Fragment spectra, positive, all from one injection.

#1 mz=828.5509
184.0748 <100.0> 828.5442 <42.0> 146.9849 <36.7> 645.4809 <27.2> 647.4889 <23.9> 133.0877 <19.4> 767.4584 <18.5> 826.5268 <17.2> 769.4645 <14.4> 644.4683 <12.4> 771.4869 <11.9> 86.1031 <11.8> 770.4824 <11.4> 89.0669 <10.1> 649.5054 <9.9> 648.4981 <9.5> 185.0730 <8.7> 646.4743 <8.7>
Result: Tentative composition C48H79NO8P+. (p = 0.76). Retention time: 530 s.
Peak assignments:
771.4869 C44H70NO8P+•
770.4824 C44H69NO8P+ (loss of C4H10)
146.9849 C4H4O4P+

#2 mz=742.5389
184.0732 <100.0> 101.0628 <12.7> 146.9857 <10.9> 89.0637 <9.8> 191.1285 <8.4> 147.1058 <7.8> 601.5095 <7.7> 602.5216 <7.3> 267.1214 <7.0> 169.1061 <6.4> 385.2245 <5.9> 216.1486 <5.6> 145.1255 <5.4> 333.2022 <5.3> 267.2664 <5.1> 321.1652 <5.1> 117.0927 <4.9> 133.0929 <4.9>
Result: Likely the lipid PE 36:3 (C41H76NO8P, [M+H]+). This scan alone may not settle the call. (p = 0.74). Retention time: 541 s.
Peak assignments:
321.1652 C25H21+
267.1214 C14H19O5+
191.1285 C9H19O4+

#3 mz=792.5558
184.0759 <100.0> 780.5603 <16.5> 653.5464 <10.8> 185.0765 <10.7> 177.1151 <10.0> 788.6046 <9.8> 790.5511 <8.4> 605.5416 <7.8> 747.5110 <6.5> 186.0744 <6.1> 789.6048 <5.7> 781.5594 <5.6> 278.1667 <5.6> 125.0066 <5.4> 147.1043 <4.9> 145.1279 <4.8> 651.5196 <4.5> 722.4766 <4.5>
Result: Tentative composition C45H79NO8P+. Retention time: 543 s.
Peak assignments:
722.4766 C40H69NO8P+ (loss of C5H10)
177.1151 C11H15NO+•

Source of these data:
Source: Mus musculus
Acquired on: maXis 4G
Study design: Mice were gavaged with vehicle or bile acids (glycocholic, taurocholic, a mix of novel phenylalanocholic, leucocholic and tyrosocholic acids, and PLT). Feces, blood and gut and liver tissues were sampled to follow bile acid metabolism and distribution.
Extract: methanol-water (7:3)
Material: esophagus
Treatment: glycocholic acid gavage
Dataset: Bile acids gavage experiment
Repository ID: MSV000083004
